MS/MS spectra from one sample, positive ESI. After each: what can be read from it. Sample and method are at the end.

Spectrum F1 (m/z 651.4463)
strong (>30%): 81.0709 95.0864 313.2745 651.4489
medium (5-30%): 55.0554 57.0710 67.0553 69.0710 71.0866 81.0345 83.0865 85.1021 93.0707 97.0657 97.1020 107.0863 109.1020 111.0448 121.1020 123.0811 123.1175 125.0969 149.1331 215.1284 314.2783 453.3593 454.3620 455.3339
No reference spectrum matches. Ranked ion formulas (unconfirmed): C37H63O9+ (90% of fragment height). If right, neutral C37H62O9, [M+H]+. If C37H63O9+: peaks explained: 453.3593 C27H49O5+, 313.2745 C19H37O3+, 215.1284 C11H19O4+, 149.1331 C11H17+, 111.0448 C6H7O2+, 109.1020 C8H13+, 107.0863 C8H11+, 97.1020 C7H13+, 97.0657 C6H9O+, 95.0864 C7H11+, 93.0707 C7H9+, 85.1021 C6H13+, 83.0865 C6H11+, 81.0709 C6H9+, 81.0345 C5H5O+, 71.0866 C5H11+, 69.0710 C5H9+, 67.0553 C5H7+, 57.0710 C4H9+, 55.0554 C4H7+. Retention 662 s.

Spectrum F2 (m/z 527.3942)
strong (>30%): 57.0710 [C4H9+] 67.0553 [C5H7+] 71.0866 [C5H11+] 81.0709 [C6H9+] 83.0866 [C6H11+] 85.1022 [C6H13+] 89.0606 95.0864 [C7H11+] 109.1020 [C8H13+] 119.0862 [C9H11+] 137.0966 173.1180 [C9H17O3+] 227.2011 527.3969 [precursor]
medium (5-30%): 69.0710 [C5H9+] 91.0550 [C7H7+] 93.0708 [C7H9+] 97.1020 [C7H13+] 107.0863 [C8H11+] 121.1018 123.0811 123.1175 125.0969 133.0865 133.1016 147.0809 [C10H11O+] 155.1071 [C9H15O2+] 165.0916 [C10H13O2+]
Best ion formula, uncertain: C30H55O7+. Another ion of the same compound would help confirm this. Retention 663 s.

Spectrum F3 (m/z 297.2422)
strong (>30%): 69.0709 [C5H9+] 81.0708 [C6H9+] 95.0863 [C7H11+] 109.1018 [C8H13+] 256.2637 279.2322
medium (5-30%): 57.0709 [C4H9+] 67.0552 [C5H7+] 71.0865 [C5H11+] 83.0864 [C6H11+] 93.0706 [C7H9+] 97.1019 [C7H13+] 107.0862 [C8H11+] 109.0654 [C7H9O+] 111.0810 [C7H11O+] 111.1174 [C8H15+] 121.1016 123.0809 123.1173 127.0757 [C7H11O2+] 135.1171 137.0964 137.1327 [C10H17+] 139.1120 [C9H15O+] 149.1328 [C11H17+] 233.2268 236.2011 257.2670
Ion formula C18H33O3+; adduct and structure open. Retention 664 s.

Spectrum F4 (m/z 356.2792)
strong (>30%): 57.0709 [C4H9+] 89.0605 121.0653 [C8H9O+] 165.0913 [C10H13O2+] 227.1280
medium (5-30%): 67.0552 [C5H7+] 69.0709 [C5H9+] 71.0865 [C5H11+] 81.0708 [C6H9+] 83.0864 [C6H11+] 93.0707 [C7H9+] 95.0863 [C7H11+] 97.0655 [C6H9O+] 97.1019 [C7H13+] 107.0862 [C8H11+] 109.1018 [C8H13+] 111.0811 [C7H11O+] 119.0860 [C9H11+] 121.1016 123.0809 123.1173 125.0966 133.0863 135.1171 139.0756 [C8H11O2+] 149.1329 [C11H17+] 228.1314 247.2422
Likely formula C20H34O4 ([M+NH4]+, ion C20H38NO4+). Retention 664 s.
Structure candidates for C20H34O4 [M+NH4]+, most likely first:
- CC(C)(C)CC(C)(C)c1ccc(OCCOCCOCCO)cc1 0.44
- 2-[2-[2-(2,6-ditert-butylphenoxy)ethoxy]ethoxy]ethanol, CC(C)(C)c1cccc(C(C)(C)C)c1OCCOCCOCCO 0.06
- something else 0.50

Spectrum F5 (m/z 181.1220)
strong (>30%): 123.0809 181.1226 [precursor]
medium (5-30%): 93.0706 [C7H9+] 95.0862 [C7H11+] 107.0862 [C8H11+] 116.9724 121.1016 125.0601 [C7H9O2+] 135.1171 139.0756 [C8H11O2+] 139.9881 145.1014 [C11H13+] 163.1120 [C11H15O+]
weak (<5%): 57.0709 [C4H9+] 69.0708 [C5H9+] 79.0551 [C6H7+] 81.0708 [C6H9+] 83.0500 [C5H7O+] 97.0655 [C6H9O+] 109.1017 [C8H13+] 111.0446 [C6H7O2+] 111.0810 [C7H11O+] 121.0652 [C8H9O+] 123.1171 135.0809 [C9H11O+] 139.1120 [C9H15O+] 148.9620 164.1158
Likely Dihydroactinidiolide, CC1(C)CCCC2(C)OC(=O)C=C12 or a close isomer (C11H16O2, [M+H]+). Class: Benzofurans. Retention 665 s.
Structure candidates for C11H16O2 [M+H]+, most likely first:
- Dihydroactinidiolide, CC1(C)CCCC2(C)OC(=O)C=C12 0.40
- something else 0.60

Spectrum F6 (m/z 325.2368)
strong (>30%): 69.0709 [C5H9+] 81.0708 [C6H9+] 83.0864 [C6H11+] 95.0863 [C7H11+] 101.0604 [C5H9O2+] 109.1018 [C8H13+] 121.1017 123.0809 171.0142 284.2952
medium (5-30%): 55.0553 [C4H7+] 57.0709 [C4H9+] 67.0552 [C5H7+] 71.0865 [C5H11+] 93.0707 [C7H9+] 97.0656 [C6H9O+] 97.1019 [C7H13+] 99.0811 [C6H11O+] 107.0861 [C8H11+] 119.0860 [C9H11+] 123.1173 125.0965 133.1015 137.0964 237.0963 275.2007 293.2104 303.1811
Best ion formula, uncertain: C19H33O4+. Retention 666 s.

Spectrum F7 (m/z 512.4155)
strong (>30%): 89.0605 [C4H9O2+] 133.0863 327.2016
medium (5-30%): 57.0709 [C4H9+] 67.0552 [C5H7+] 69.0709 [C5H9+] 81.0708 [C6H9+] 83.0864 [C6H11+] 95.0863 [C7H11+] 97.1019 [C7H13+] 107.0862 [C8H11+] 109.1018 [C8H13+] 121.1017 123.0810 125.0965 177.1125 [C8H17O4+] 311.2584
weak (<5%): 55.0553 71.0865 [C5H11+] 79.0552 93.0706 [C7H9+] 97.0655 [C6H9O+] 123.1171 135.1170 203.1279 239.1488 259.1539 283.1753
Likely formula C26H54O8 ([M+NH4]+, ion C26H58NO8+). Class: Organooxygen compounds. Retention 666 s.
Structure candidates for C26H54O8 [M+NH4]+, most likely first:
- Dodecylheptaglycol, CCCCCCCCCCCCOCCOCCOCCOCCOCCOCCOCCO 0.30
- CCCCCCCCCCC(C)OCCOCCOCCOCCOCCOCCOCCO (in silico) 0.05
- something else 0.65

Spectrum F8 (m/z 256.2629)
strong (>30%): 256.2643 [precursor]
medium (5-30%): 57.0710 [C4H9+] 83.0866 [C6H11+] 88.0767 [C4H10NO+] 93.0127 95.0864 [C7H11+] 102.0922 [C5H12NO+] 137.0967 175.0907
weak (<5%): 69.0710 [C5H9+] 71.0866 [C5H11+] 74.0611 [C3H8NO+] 81.0709 [C6H9+] 97.0657 [C6H9O+] 97.1021 [C7H13+] 107.0864 [C8H11+] 109.1020 [C8H13+] 111.0449 111.0812 [C7H11O+] 113.0605 116.1077 [C6H14NO+] 119.0861 121.1018 123.0812 135.1175 193.1229 214.2172 [C13H28NO+] 228.1391
Likely formula C16H33NO ([M+H]+, ion C16H34NO+). Retention 667 s.
Structure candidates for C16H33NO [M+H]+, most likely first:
- Palmitamide, CCCCCCCCCCCCCCCC(N)=O 0.46
- something else 0.54

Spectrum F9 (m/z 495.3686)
strong (>30%): 55.0554 [C4H7+] 67.0553 [C5H7+] 69.0710 [C5H9+] 81.0709 [C6H9+] 83.0865 [C6H11+] 95.0865 [C7H11+] 97.1021 [C7H13+] 107.0864 [C8H11+] 125.0968 203.1285 [C10H19O4+] 495.3704 [precursor]
medium (5-30%): 57.0711 [C4H9+] 71.0866 [C5H11+] 79.0553 [C6H7+] 89.0607 93.0708 [C7H9+] 97.0657 [C6H9O+] 109.1020 [C8H13+] 111.0813 [C7H11O+] 121.1019 123.0811 123.1176 133.0865 135.0811 [C9H11O+] 135.1173 149.1332 [C11H17+] 153.0916 [C9H13O2+] 237.2222 [C16H29O+]
Best ion formula, uncertain: C29H51O6+. Retention 667 s.

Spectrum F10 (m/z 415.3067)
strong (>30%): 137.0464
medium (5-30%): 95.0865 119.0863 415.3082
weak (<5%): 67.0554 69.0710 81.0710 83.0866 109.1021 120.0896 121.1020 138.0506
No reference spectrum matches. Ranked ion formulas (unconfirmed): C24H39N4O2+ (86% of fragment height). Small ions: 137.0464 C5H5N4O+, 119.0863 C9H11+, 95.0865 C7H11+. Retention 668 s.

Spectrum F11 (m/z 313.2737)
strong (>30%): 57.0711 [C4H9+] 71.0866 [C5H11+] 81.0710 [C6H9+] 85.1022 [C6H13+] 95.0865 [C7H11+] 109.1020 [C8H13+] 313.2747 [precursor]
medium (5-30%): 55.0554 [C4H7+] 57.0347 [C3H5O+] 67.0554 [C5H7+] 69.0710 [C5H9+] 83.0866 [C6H11+] 93.0708 [C7H9+] 97.0657 [C6H9O+] 97.1021 [C7H13+] 107.0864 [C8H11+] 111.0813 [C7H11O+] 111.1177 [C8H15+] 121.1019 123.0812 123.1176 125.0968 135.1174 137.1331 [C10H17+] 257.2485 [C16H33O2+]
weak (<5%): 89.0607 133.1018 149.1332 [C11H17+]
Likely the lipid MG 16:0 (C19H38O4, [M+H-H2O]+). Retention 668 s.

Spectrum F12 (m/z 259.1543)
strong (>30%): 97.1021 [C7H13+] 125.0968 189.1129 [C9H17O4+] 203.1286 [C10H19O4+] 204.1392 259.1541 [precursor]
medium (5-30%): 55.0554 [C4H7+] 57.0347 [C3H5O+] 67.0554 [C5H7+] 69.0347 [C4H5O+] 69.0710 [C5H9+] 79.0553 [C6H7+] 81.0710 [C6H9+] 83.0866 [C6H11+] 93.0709 [C7H9+] 105.0708 [C8H9+] 107.0864 [C8H11+] 109.1021 [C8H13+] 111.0813 [C7H11O+] 113.0606 [C6H9O2+] 126.1001 135.0811 [C9H11O+] 153.0916 [C9H13O2+] 157.1229 [C9H17O2+] 171.1021 [C9H15O3+]
weak (<5%): 95.0865 [C7H11+] 119.0863 [C9H11+] 161.1333 [C12H17+]
Likely formula C13H22O5 ([M+H]+, ion C13H23O5+). Retention 669 s.
Structure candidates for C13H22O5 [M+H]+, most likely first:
- COC(=O)CCCCCCCC(=O)OCC1CO1 (in silico) 0.05
- 9-[(3-methyloxiran-2-yl)methoxy]-9-oxononanoic acid, CC1OC1COC(=O)CCCCCCCC(=O)O 0.04
- 10-(oxiran-2-ylmethoxy)-10-oxodecanoic acid, O=C(O)CCCCCCCCC(=O)OCC1CO1 0.03
- something else 0.88

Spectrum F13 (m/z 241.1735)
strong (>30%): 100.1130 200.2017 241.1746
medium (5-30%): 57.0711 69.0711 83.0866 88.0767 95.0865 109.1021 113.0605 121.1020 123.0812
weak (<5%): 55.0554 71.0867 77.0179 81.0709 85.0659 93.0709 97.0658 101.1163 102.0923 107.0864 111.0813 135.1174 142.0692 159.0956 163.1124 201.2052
Best ion formula, uncertain: C13H25N2S+. Retention 670 s.

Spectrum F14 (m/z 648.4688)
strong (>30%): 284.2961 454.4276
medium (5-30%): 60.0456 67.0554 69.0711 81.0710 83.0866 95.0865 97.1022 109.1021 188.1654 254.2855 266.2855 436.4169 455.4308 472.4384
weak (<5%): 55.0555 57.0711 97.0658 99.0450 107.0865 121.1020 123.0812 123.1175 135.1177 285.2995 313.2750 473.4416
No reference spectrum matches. Ranked ion formulas (unconfirmed): C34H66NO10+ (76% of fragment height). If C34H66NO10+: assigned ions: 472.4384 C28H58NO4+, 454.4276 C28H56NO3+, 436.4169 C28H54NO2+, 284.2961 C18H38NO+, 266.2855 C18H36N+, 254.2855 C17H36N+, 188.1654 C10H22NO2+, 109.1021 C8H13+, 97.1022 C7H13+, 97.0658 C6H9O+, 95.0865 C7H11+, 83.0866 C6H11+, 81.0710 C6H9+, 69.0711 C5H9+, 67.0554 C5H7+, 57.0711 C4H9+, 55.0555 C4H7+. Losses from the precursor: C6H8O6 to 472.4384. Retention 671 s.

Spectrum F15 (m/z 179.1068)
strong (>30%): 57.0347 [C3H5O+] 137.0968 179.1076 [precursor]
medium (5-30%): 67.0554 [C5H7+] 81.0710 [C6H9+] 91.0553 [C7H7+] 93.0709 [C7H9+] 95.0866 [C7H11+] 105.0708 [C8H9+] 107.0865 [C8H11+] 109.0657 [C7H9O+] 109.1021 [C8H13+] 113.9646 119.0864 [C9H11+] 120.0815 121.0657 [C8H9O+] 121.1020 123.0811 123.1175 131.9751 133.1019 136.0887 [C9H12O+•] 151.0761 [C9H11O2+] 151.1125 [C10H15O+] 161.0970 [C11H13O+] 161.1333 162.1276
weak (<5%): 116.0538
Likely formula C11H14O2 ([M+H]+, ion C11H15O2+). Retention 671 s.
Structure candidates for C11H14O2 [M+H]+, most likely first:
- CCC(=O)C=CC=CC=CC(C)=O (in silico) 0.06
- 1-phenylethyl propionate, CCC(=O)OC(C)c1ccccc1 0.05
- something else 0.89

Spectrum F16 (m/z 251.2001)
strong (>30%): 57.0709 [C4H9+] 67.0552 [C5H7+] 69.0709 [C5H9+] 71.0865 [C5H11+] 81.0708 [C6H9+] 83.0864 [C6H11+] 93.0706 [C7H9+] 95.0863 [C7H11+] 97.0655 [C6H9O+] 99.0812 [C6H11O+] 107.0862 [C8H11+] 109.0654 [C7H9O+] 109.1018 [C8H13+] 119.0860 [C9H11+] 121.1016 123.0809 123.1172 125.0601 [C7H9O2+] 133.1015 135.1171 137.0964 147.1172 [C11H15+] 149.0965 [C10H13O+] 167.1071 [C10H15O2+] 191.1424 204.1750 233.1539 251.2039 [precursor]
A weak lead: FA 15:3 methyl ester, C16H26O2, [M+H]+. Retention 672 s.

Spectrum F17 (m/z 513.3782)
strong (>30%): 89.0605 133.0862
medium (5-30%): 55.0552 [C4H7+] 57.0709 [C4H9+] 67.0552 [C5H7+] 69.0708 [C5H9+] 81.0708 [C6H9+] 83.0864 [C6H11+] 90.0637 93.0707 [C7H9+] 95.0863 [C7H11+] 97.1019 [C7H13+] 107.0861 [C8H11+] 109.1017 [C8H13+] 121.1016 123.0809 123.1172 125.0965 134.0896 135.1170 177.1126 189.1125 [C9H17O4+] 203.1280 259.1543 311.2583 327.2017 328.2051 495.3691
Likely formula C29H52O7 ([M+H]+, ion C29H53O7+). Class: Glycerolipids. Retention 672 s.

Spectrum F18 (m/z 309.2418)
strong (>30%): 57.0710 [C4H9+] 67.0553 [C5H7+] 69.0709 [C5H9+] 71.0866 [C5H11+] 79.0552 [C6H7+] 81.0709 [C6H9+] 83.0865 [C6H11+] 85.0657 [C5H9O+] 93.0707 [C7H9+] 95.0864 [C7H11+] 99.0813 [C6H11O+] 107.0863 [C8H11+] 109.1019 [C8H13+] 111.0812 [C7H11O+] 119.0861 [C9H11+] 121.1018 123.0810 123.1174 125.0966 133.1017 135.1172 137.0965 147.1173 [C11H15+] 151.1122 [C10H15O+] 277.2166 309.2436 [precursor]
medium (5-30%): 97.1020 [C7H13+] 149.1330 [C11H17+]
A weak lead: FA 18:3;O methyl ester, C19H32O3, [M+H]+. Retention 673 s.

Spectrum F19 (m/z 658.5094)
strong (>30%): 89.0607 [C4H9O2+] 133.0865
medium (5-30%): 81.0709 [C6H9+] 87.0451 [C4H7O2+] 95.0864 [C7H11+] 109.1020 [C8H13+] 177.1128 [C8H17O4+] 459.2814 [C20H43O11+]
weak (<5%): 57.0710 [C4H9+] 67.0553 69.0710 71.0866 [C5H11+] 83.0866 85.1022 93.0707 97.0656 97.1020 107.0712 107.0864 121.1019 123.0812 123.1174 125.0964 130.0867 131.0708 137.0966 221.1381 313.2738
Likely formula C33H68O11 ([M+NH4]+, ion C33H72NO11+). Class: Organooxygen compounds. Retention 673 s.
Structure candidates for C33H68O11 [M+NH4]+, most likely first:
- C13-Alcohol-10-ethoxylate, CCCCCCCCCCCCCOCCOCCOCCOCCOCCOCCOCCOCCOCCOCCO 0.22
- CCCCCCCCCCCC(C)OCCOCCOCCOCCOCCOCCOCCOCCOCCOCCO 0.20
- CC(C)CCCCCCCCCCOCCOCCOCCOCCOCCOCCOCCOCCOCCOCCO 0.05
- something else 0.53

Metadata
Source given for the study: environmental samples
Material: algae extract
Extract: PPL solid-phase extraction
Method: laboratory 12
Title: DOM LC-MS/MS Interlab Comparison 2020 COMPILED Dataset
